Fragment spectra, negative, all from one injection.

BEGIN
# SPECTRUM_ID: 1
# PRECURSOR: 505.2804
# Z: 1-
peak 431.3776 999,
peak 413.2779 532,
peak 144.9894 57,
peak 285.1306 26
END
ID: Composition C28H41O8-; not identified further. A better scan would help confirm this. Much of the strong signal is not assigned to this ion. RT 78.4 min. CE 35.

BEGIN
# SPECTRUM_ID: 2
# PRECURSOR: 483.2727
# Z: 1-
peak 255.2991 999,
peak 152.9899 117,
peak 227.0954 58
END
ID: Ion formula probably C22H44O9P-. Much of the strong signal is not assigned to this ion. RT 79.8 min. CE 35.

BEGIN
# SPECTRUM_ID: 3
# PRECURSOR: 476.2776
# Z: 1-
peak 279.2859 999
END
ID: Ion formula probably C23H43NO7P-. A better scan would help confirm this. Much of the strong signal is not assigned to this ion. RT 79.9 min. CE 35.

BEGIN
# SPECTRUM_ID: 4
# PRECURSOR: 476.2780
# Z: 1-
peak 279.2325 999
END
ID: A weak lead: LPE 18:2, C23H44NO7P, [M-H]-. (p = 0.62). RT 80.0 min. CE 35.
Peak assignments: m/z 279.2325 C18H31O2- (C5H12NO5P lost)

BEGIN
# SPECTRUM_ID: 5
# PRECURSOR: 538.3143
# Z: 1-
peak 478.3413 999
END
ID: Ion formula probably C25H49NO9P-. A better scan would help confirm this. RT 78.6 min. CE 35.

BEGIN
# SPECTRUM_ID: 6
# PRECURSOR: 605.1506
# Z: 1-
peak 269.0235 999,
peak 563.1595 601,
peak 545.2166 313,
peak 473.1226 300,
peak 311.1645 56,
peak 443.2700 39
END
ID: Ion formula probably C28H29O15-. A better scan would help confirm this. (p = 0.81). RT 78.7 min. CE 35.
Candidates for C28H30O15 [M-H]-, with the chance of each: CC(=O)OC1C(Oc2cc(O)c3c(=O)cc(-c4ccc(O)cc4)oc3c2)OC(COC2OCC(O)(CO)C2O)C(O)C1O, p=0.04 | 6''-Acetylapiin, CC(=O)OCC1OC(Oc2cc(O)c3c(=O)cc(-c4ccc(O)cc4)oc3c2)C(OC2OCC(O)(CO)C2O)C(O)C1O, p=0.04 | CC(=O)OCC1OC(Oc2cc3c(c(O)c2C)C(=O)c2ccc(O)cc2C3=O)C(OC2OCC(O)C(O)C2O)C(O)C1O, p=0.04 | other, p=0.88
Peak assignments: m/z 473.1226 C27H21O8- (CH8O7 lost) | m/z 311.1645 C20H23O3-

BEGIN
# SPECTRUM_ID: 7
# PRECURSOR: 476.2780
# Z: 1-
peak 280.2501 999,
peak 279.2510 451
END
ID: Ion formula probably C23H43NO7P-. A better scan would help confirm this. RT 79.6 min. CE 35.

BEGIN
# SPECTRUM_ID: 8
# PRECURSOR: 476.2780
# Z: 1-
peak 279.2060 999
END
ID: Ion formula probably C23H43NO7P-. A better scan would help confirm this. RT 78.7 min. CE 35.

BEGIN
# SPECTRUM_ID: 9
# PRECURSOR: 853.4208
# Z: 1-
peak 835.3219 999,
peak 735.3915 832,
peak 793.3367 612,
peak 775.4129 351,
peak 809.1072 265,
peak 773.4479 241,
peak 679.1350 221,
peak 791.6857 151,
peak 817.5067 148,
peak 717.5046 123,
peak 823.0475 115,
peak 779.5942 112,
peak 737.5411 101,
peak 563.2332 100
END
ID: Ion formula probably C43H65O17-. A better scan would help confirm this. Much of the strong signal is not assigned to this ion. RT 79.7 min. CE 35.

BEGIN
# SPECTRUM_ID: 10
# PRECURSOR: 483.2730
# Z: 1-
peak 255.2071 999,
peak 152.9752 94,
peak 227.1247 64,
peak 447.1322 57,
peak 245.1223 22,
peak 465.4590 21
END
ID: Ion formula probably C22H44O9P-. A better scan would help confirm this. Much of the strong signal is not assigned to this ion. RT 78.9 min. CE 35.

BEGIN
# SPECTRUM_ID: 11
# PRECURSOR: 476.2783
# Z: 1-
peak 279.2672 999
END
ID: Ion formula probably C23H43NO7P-. A better scan would help confirm this. RT 79.5 min. CE 35.

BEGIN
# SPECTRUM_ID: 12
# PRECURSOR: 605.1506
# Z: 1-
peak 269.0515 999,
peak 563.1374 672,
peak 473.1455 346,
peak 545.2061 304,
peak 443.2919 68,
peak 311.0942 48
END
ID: Ion formula probably C28H29O15-. A better scan would help confirm this. (p = 0.79). RT 79.2 min. CE 35.
Peak assignments: m/z 473.1455 C24H25O10- (C4H4O5 lost) | m/z 269.0515 C8H13O10-

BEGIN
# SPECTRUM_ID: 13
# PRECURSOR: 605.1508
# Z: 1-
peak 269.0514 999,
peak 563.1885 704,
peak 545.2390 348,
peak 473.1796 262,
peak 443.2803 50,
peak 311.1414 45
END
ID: Composition C28H29O15-; not identified further. A better scan would help confirm this. RT 79.9 min. CE 35.

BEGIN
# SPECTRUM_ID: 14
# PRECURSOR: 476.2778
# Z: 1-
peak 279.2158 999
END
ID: Composition C23H43NO7P-; not identified further. A better scan would help confirm this. RT 78.6 min. CE 35.

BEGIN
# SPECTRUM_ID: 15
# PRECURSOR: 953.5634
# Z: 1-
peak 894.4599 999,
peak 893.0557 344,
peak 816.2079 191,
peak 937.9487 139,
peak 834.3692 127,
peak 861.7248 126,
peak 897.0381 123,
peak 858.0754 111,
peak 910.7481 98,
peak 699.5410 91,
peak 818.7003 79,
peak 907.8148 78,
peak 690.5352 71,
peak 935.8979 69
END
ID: Ion formula probably C46H87N2O14P2-. Another ion of the same compound would help confirm this. Much of the strong signal is not assigned to this ion. RT 78.5 min. CE 35.

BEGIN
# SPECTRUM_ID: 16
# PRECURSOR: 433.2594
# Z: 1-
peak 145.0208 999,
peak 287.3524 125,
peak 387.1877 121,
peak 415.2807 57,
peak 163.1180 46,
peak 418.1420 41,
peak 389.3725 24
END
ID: Ion formula probably C25H37O6-. A better scan would help confirm this. Much of the strong signal is not assigned to this ion. RT 79.1 min. CE 35.

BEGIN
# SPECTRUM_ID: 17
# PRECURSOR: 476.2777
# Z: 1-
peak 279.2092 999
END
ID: Probably LPE 18:2, C23H44NO7P, as [M-H]-. A better scan would help confirm this. (p = 0.70). RT 79.9 min. CE 35.
Peak assignments: m/z 279.2092 C14H32O3P- (C9H11NO4 lost)

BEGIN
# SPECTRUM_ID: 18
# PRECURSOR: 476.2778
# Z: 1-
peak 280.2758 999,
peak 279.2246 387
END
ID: Ion formula probably C23H43NO7P-. A better scan would help confirm this. RT 78.6 min. CE 35.

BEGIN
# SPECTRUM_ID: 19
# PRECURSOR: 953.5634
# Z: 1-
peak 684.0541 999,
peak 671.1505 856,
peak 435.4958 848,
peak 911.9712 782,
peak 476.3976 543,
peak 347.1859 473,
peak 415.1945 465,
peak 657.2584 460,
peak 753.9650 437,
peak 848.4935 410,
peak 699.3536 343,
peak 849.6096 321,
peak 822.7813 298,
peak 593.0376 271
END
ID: Ion formula probably C46H87N2O14P2-. Another ion of the same compound would help confirm this. Much of the strong signal is not assigned to this ion. RT 79.7 min. CE 35.

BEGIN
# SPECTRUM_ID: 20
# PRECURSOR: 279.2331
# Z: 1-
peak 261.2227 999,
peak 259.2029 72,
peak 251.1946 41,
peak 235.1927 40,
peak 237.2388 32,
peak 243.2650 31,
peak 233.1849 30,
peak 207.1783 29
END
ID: Ion formula probably C18H31O2-. A better scan would help confirm this. (p = 0.70). RT 79.7 min. CE 35.
Peak assignments: m/z 261.2227 C18H29O- (H2O lost)

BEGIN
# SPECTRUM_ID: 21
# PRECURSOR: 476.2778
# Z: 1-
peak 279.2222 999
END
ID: Composition C23H43NO7P-; not identified further. A better scan would help confirm this. RT 78.6 min. CE 35.

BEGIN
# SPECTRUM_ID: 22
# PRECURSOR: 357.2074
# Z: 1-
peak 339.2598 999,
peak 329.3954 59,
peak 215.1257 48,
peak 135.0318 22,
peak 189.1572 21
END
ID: Ion formula probably C22H29O4-. A better scan would help confirm this. Much of the strong signal is not assigned to this ion. RT 78.9 min. CE 35.

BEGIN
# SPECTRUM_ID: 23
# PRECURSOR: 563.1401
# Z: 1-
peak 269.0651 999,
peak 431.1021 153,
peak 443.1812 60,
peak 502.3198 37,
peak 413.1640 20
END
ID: Ion formula probably C26H27O14-. A better scan would help confirm this. RT 78.5 min. CE 35.

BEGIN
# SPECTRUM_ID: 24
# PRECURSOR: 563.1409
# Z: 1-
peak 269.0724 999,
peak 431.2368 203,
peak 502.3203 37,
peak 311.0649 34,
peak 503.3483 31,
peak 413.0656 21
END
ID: Composition C26H27O14-; not identified further. A better scan would help confirm this. Much of the strong signal is not assigned to this ion. RT 79.0 min. CE 35.

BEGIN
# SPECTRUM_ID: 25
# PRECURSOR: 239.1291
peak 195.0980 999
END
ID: Ion formula probably C13H19O4-. Much of the strong signal is not assigned to this ion. RT 78.6 min. CE 35.

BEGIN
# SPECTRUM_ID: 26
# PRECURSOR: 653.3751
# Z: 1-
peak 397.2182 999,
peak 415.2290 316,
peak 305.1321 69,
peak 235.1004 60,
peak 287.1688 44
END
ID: Candidate ion formulas, none certain: C25H58N4O13P-, score 0.31. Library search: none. RT 79.7 min. CE 35.

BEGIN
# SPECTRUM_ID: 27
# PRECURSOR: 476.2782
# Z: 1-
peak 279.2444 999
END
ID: Ion formula probably C23H43NO7P-. A better scan would help confirm this. RT 79.5 min. CE 35.

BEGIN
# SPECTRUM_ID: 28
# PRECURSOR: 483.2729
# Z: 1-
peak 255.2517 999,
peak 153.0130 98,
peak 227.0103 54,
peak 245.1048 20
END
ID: Ion formula probably C22H44O9P-. A better scan would help confirm this. Much of the strong signal is not assigned to this ion. RT 79.4 min. CE 35.

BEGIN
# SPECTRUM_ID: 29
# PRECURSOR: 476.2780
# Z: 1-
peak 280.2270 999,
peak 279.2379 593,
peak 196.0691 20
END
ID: Probably LPE 18:2, C23H44NO7P, as [M-H]-. (p = 0.75). RT 80.0 min. CE 35.
Peak assignments: m/z 280.2270 C17H30NO2- (C6H13O5P lost)

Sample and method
Listed for the study as a whole: Petroselinum crispum, blank sample
Instrument: LTQ-FT (Thermo Fisher Scientific)
Sample metadata: treatment: greenhouse grown; organism: Petroselinum crispum; tissue: shoot
Study: LC-MS analysis of parsley
Accession: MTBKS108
